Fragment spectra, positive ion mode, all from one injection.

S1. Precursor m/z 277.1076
57.035/6[C3H5O+] 67.055/4 73.066/13[C4H9O+] 97.102/3 99.045/5[C5H7O2+ (C10H10O3 lost)] 101.060/18[C5H9O2+ (C10H8O3 lost)] 105.071/61[C8H9+ (C7H8O5 lost)] 106.074/4 111.045/66[C6H7O2+ (C9H10O3 lost)] 115.076/47[C6H11O2+ (C9H6O3 lost)] 117.055/17[C5H9O3+ (C10H8O2 lost)] 121.065/4 129.055/26[C6H9O3+ (C9H8O2 lost)] 135.081/3 143.071/8[C7H11O3+ (C8H6O2 lost)] 149.023/4 171.065/33[C8H11O4+ (C7H6O lost)] 181.086/3 183.102/3 217.050/4 219.067/3 243.123/100 244.126/8
Ion formula probably C15H17O5+. Elutes at 5.1 min.

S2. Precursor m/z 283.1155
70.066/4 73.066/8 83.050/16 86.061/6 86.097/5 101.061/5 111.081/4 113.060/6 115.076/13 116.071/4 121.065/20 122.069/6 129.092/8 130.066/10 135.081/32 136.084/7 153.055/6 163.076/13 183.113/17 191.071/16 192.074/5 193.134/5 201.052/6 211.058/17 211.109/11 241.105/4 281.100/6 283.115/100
Precursor loses C2H2O to 241.105. Fragments with one fitting formula: 130.066 C9H8N+, 129.092 C7H13O2+, 121.065 C8H9O+, 116.071 C5H10NO2+, 111.081 C7H11O+, 101.061 C5H9O2+, 86.097 C5H12N+, 86.061 C4H8NO+, 83.050 C5H7O+, 73.066 C4H9O+, 70.066 C4H8N+. No confident formula. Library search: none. Elutes at 5.1 min.

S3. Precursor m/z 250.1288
60.046/4 73.066/12[C4H9O+ (C6H11NO5 lost)] 97.102/8[C7H13+ (C3H7NO6 lost)] 101.024/5[C4H5O3+ (C6H15NO3 lost)] 107.050/5[C7H7O+ (C3H13NO5 lost)] 115.076/100[C6H11O2+ (C4H9NO4 lost)] 116.079/8 120.081/5 121.029/11[C7H5O2+ (C3H15NO4 lost)] 131.071/4[C6H11O3+ (C4H9NO3 lost)] 151.039/6[C8H7O3+ (C2H13NO3 lost)] 173.081/4 205.099/3
Likely formula C10H16O6 ([M+NH4]+, ion C10H20NO6+). Elutes at 5.1 min.

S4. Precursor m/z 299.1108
73.066/6[C4H9O+] 89.024/9[C3H5O3+] 101.060/12[C5H9O2+ (C7H11NaO5 lost)] 109.065/10[C7H9O+ (C5H11NaO6 lost)] 111.081/15[C7H11O+ (C5H9NaO6 lost)] 116.071/7 121.065/18[C8H9O+ (C4H11NaO6 lost)] 131.086/6[C10H11+ (C2H9NaO7 lost)] 135.081/49[C9H11O+ (C3H9NaO6 lost)] 139.076/13[C8H11O2+ (C4H9NaO5 lost)] 149.097/6[C10H13O+ (C2H7NaO6 lost)] 163.075/27[C10H11O2+ (C2H9NaO5 lost)] 170.082/5 181.086/11[C10H13O3+ (C2H7NaO4 lost)] 190.087/7 191.071/48[C11H11O3+ (CH9NaO4 lost)] 192.075/6 202.086/6 203.071/5[C12H11O3+ (H9NaO4 lost)] 209.081/10[C11H13O4+ (CH7NaO3 lost)] 217.050/44 220.097/9 221.081/12[C12H13O4+ (H7NaO3 lost)] 259.060/13 262.108/5 263.129/14 280.119/5 299.111/100[C12H20NaO7+ (precursor)]
Ion formula probably C12H20NaO7+. This ion alone may not settle the call. Elutes at 5.1 min.

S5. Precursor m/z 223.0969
62.020/5 83.050/4 95.086/5[C7H11+ (C5H4O4 lost)] 107.086/7[C8H11+ (C4H4O4 lost)] 109.029/8[C6H5O2+ (C6H10O2 lost)] 109.102/4[C8H13+ (C4H2O4 lost)] 120.081/5 121.029/4[C7H5O2+ (C5H10O2 lost)] 121.102/3 135.081/56[C9H11O+ (C3H4O3 lost)] 135.117/4[C10H15+ (C2O4 lost)] 136.084/6 139.076/43[C8H11O2+ (C4H4O2 lost)] 140.079/4 149.133/4 155.975/4 156.983/3 163.076/19[C10H11O2+ (C2H4O2 lost)] 177.957/4 179.107/6[C11H15O2+ (CO2 lost)] 181.086/100[C10H13O3+ (C2H2O lost)] 181.133/4 182.090/10 191.071/3 195.150/5 200.973/5 203.107/4
Likely formula C12H14O4 ([M+H]+, ion C12H15O4+). Elutes at 5.1 min.

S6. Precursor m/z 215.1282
55.055/5[C4H7+ (C7H12O4 lost)] 57.035/28[C3H5O+ (C8H14O3 lost)] 61.030/10[C2H5O2+ (C9H14O2 lost)] 69.071/7[C5H9+ (C6H10O4 lost)] 71.050/3 73.066/36[C4H9O+ (C7H10O3 lost)] 83.086/10[C6H11+ (C5H8O4 lost)] 87.045/10[C4H7O2+ (C7H12O2 lost)] 97.102/18[C7H13+ (C4H6O4 lost)] 99.045/5[C5H7O2+ (C6H12O2 lost)] 101.024/11[C4H5O3+ (C7H14O lost)] 101.060/100[C5H9O2+ (C6H10O2 lost)] 102.064/5 111.044/6[C6H7O2+ (C5H12O2 lost)] 115.039/7[C5H7O3+ (C6H12O lost)] 115.076/72[C6H11O2+ (C5H8O2 lost)] 116.079/6 117.055/82[C5H9O3+ (C6H10O lost)] 129.055/6[C6H9O3+ (C5H10O lost)] 143.071/6[C7H11O3+ (C4H8O lost)] 144.102/4 145.050/6[C6H9O4+ (C5H10 lost)] 155.070/6[C8H11O3+ (C3H8O lost)] 173.082/8[C8H13O4+ (C3H6 lost)] 215.128/6[C11H19O4+ (precursor)]
Ion formula probably C11H19O4+. Elutes at 5.1 min.

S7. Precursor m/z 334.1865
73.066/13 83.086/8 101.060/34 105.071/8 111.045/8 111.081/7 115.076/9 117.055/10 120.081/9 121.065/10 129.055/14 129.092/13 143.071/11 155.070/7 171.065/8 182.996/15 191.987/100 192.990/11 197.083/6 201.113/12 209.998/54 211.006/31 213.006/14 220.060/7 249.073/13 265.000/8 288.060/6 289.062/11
Fragments with one fitting formula: 121.065 C8H9O+, 120.081 C8H10N+, 117.055 C5H9O3+, 111.081 C7H11O+, 111.045 C6H7O2+, 105.071 C8H9+, 101.060 C5H9O2+, 83.086 C6H11+, 73.066 C4H9O+. No confident formula. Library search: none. Elutes at 5.1 min.

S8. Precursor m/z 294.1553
57.035/9[C3H5O+] 73.066/7[C4H9O+] 86.097/4 101.060/21[C5H9O2+ (C7H15NO5 lost)] 105.071/100[C8H9+ (C4H15NO7 lost)] 106.074/7 115.076/15[C6H11O2+ (C6H13NO5 lost)] 117.055/88[C5H9O3+ (C7H15NO4 lost)] 118.058/5 120.081/4 121.029/5[C7H5O2+ (C5H19NO5 lost)] 121.065/5[C8H9O+ (C4H15NO6 lost)] 135.066/30[C5H11O4+ (C7H13NO3 lost)] 135.081/19[C9H11O+ (C3H13NO6 lost)] 143.071/71[C7H11O3+ (C5H13NO4 lost)] 144.074/6 154.084/4 155.068/6 159.065/5[C7H11O4+ (C5H13NO3 lost)] 163.075/6[C10H11O2+ (C2H13NO5 lost)] 172.097/4[C8H14NO3+ (C4H10O4 lost)] 182.079/25 182.996/7 191.071/6[C11H11O3+ (CH13NO4 lost)] 203.071/7 255.120/15 259.118/18[C12H19O6+ (H2O + NH3 lost)] 277.107/23
Ion formula probably C12H24NO7+. This ion alone may not settle the call. Elutes at 5.1 min.

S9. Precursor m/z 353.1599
55.055/9[C4H7+] 73.066/58[C4H9O+] 86.097/8 97.102/7[C7H13+] 101.024/45[C4H5O3+] 101.061/27[C5H9O2+] 105.070/7[C8H9+] 109.029/12[C6H5O2+] 115.076/17[C6H11O2+] 117.055/15[C5H9O3+] 120.081/9 121.065/28[C8H9O+] 135.081/9[C9H11O+] 137.060/7[C8H9O2+] 139.076/66[C8H11O2+] 163.075/22[C10H11O2+ (C8H14O5 lost)] 171.044/8[C11H7O2+ (C7H18O5 lost)] 173.081/100[C8H13O4+ (C10H12O3 lost)] 174.084/8 181.086/56[C10H13O3+ (C8H12O4 lost)] 192.101/8 211.112/12[C15H15O+ (C3H10O6 lost)] 277.039/7 281.064/23 295.049/21 308.901/17 351.140/8 353.158/18[C18H25O7+ (precursor)]
Ion formula probably C18H25O7+. This scan alone may not settle the call. Elutes at 5.1 min.

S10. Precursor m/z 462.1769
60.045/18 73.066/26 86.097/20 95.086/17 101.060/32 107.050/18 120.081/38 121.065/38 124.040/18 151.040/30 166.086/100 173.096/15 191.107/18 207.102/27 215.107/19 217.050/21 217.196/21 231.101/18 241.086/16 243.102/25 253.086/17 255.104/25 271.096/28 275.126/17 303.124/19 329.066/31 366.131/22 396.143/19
Fragments with one fitting formula: 120.081 C8H10N+, 101.060 C5H9O2+, 95.086 C7H11+, 86.097 C5H12N+, 73.066 C4H9O+, 60.045 C2H6NO+. Candidate ion formulas, none certain: C23H28NO9+ 0.44. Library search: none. Elutes at 5.1 min.

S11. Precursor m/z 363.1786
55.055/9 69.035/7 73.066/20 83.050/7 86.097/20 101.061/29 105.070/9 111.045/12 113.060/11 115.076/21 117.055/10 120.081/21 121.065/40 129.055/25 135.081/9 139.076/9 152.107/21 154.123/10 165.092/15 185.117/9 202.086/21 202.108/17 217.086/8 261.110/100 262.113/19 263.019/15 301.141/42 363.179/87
Fragments with one fitting formula: 135.081 C9H11O+, 120.081 C8H10N+, 117.055 C5H9O3+, 111.045 C6H7O2+, 105.070 C8H9+, 101.061 C5H9O2+, 86.097 C5H12N+, 83.050 C5H7O+, 73.066 C4H9O+, 69.035 C4H5O+, 55.055 C4H7+. No confident formula. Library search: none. Elutes at 5.1 min.

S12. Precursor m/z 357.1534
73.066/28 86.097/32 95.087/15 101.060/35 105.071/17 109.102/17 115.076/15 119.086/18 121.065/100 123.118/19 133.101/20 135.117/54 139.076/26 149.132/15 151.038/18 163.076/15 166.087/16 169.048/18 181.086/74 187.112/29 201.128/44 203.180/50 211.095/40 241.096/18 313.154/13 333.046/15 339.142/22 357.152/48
Fragments with one fitting formula: 149.132 C11H17+, 135.117 C10H15+, 133.101 C10H13+, 123.118 C9H15+, 119.086 C9H11+, 115.076 C6H11O2+, 109.102 C8H13+, 105.071 C8H9+, 101.060 C5H9O2+, 95.087 C7H11+, 86.097 C5H12N+, 73.066 C4H9O+. Candidate ion formulas, none certain: C11H26N4O7P+ 0.22. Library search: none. Elutes at 5.1 min.

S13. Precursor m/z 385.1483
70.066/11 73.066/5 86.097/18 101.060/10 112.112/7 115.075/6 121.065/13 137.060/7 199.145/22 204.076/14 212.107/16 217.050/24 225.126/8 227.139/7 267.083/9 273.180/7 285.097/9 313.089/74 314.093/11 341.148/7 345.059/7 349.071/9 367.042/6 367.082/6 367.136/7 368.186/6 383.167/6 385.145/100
Fragments with one fitting formula: 112.112 C7H14N+, 101.060 C5H9O2+, 86.097 C5H12N+, 73.066 C4H9O+, 70.066 C4H8N+. No confident formula. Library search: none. Elutes at 5.1 min.

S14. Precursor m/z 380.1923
73.066/12[C4H9O+] 86.097/5 93.071/7[C7H9+] 95.087/4[C7H11+] 101.060/29[C5H9O2+] 111.081/12[C7H11O+] 115.076/7[C6H11O2+] 117.055/4[C5H9O3+] 121.065/9[C8H9O+] 129.092/8[C7H13O2+] 135.117/5[C10H15+] 139.076/35[C8H11O2+] 143.070/5[C7H11O3+] 155.071/10[C8H11O3+] 157.086/7[C8H13O3+] 165.092/5[C10H13O2+] 169.047/9 181.086/6[C10H13O3+ (C6H17NO6 lost)] 204.077/11 211.112/4 211.133/47[C12H19O3+ (C4H11NO6 lost)] 212.136/7 217.107/4[C10H17O5+ (C6H13NO4 lost)] 229.144/100[C12H21O4+ (C4H9NO5 lost)] 230.147/14 299.149/15[C15H23O6+ (CH7NO3 lost)] 334.143/4 345.155/8[C16H25O8+ (H2O + NH3 lost)]
Likely formula C16H26O9 ([M+NH4]+, ion C16H30NO9+). This scan alone may not settle the call. Elutes at 5.2 min.

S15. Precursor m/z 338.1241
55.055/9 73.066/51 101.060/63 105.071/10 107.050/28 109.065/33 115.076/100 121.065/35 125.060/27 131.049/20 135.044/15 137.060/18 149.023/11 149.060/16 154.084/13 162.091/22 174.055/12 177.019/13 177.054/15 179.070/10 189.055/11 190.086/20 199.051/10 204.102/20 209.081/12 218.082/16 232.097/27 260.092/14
Precursor loses C5H7NO3 to 209.081, C6H8O6 to 162.091, C8H13NO5 to 135.044. Candidate ion formulas, none certain: C16H20NO7+ 0.67. If C16H20NO7+: assigned ions: 260.092 C14H14NO4+, 232.097 C13H14NO3+, 218.082 C12H12NO3+, 209.081 C11H13O4+, 204.102 C12H14NO2+, 190.086 C11H12NO2+, 189.055 C11H9O3+, 179.070 C10H11O3+, 177.054 C10H9O3+, 177.019 C9H5O4+, 174.055 C10H8NO2+, 162.091 C10H12NO+, 149.060 C9H9O2+, 149.023 C8H5O3+, 137.060 C8H9O2+, 135.044 C8H7O2+, 131.049 C9H7O+, 125.060 C7H9O2+, 121.065 C8H9O+, 115.076 C6H11O2+, 109.065 C7H9O+, 107.050 C7H7O+, 105.071 C8H9+, 101.060 C5H9O2+, 73.066 C4H9O+, 55.055 C4H7+. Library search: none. Elutes at 5.2 min.

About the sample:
Sample origin: Fusarium fujikuroi
MS platform: Q Exactive
Sample: treatment: unconditioned medium control; material: culture extract; medium: low-nitrogen ICI medium (6 mM NH4NO3)
Study: Fusarium
Keywords: Co-Culture 10% ICI 100% ICI
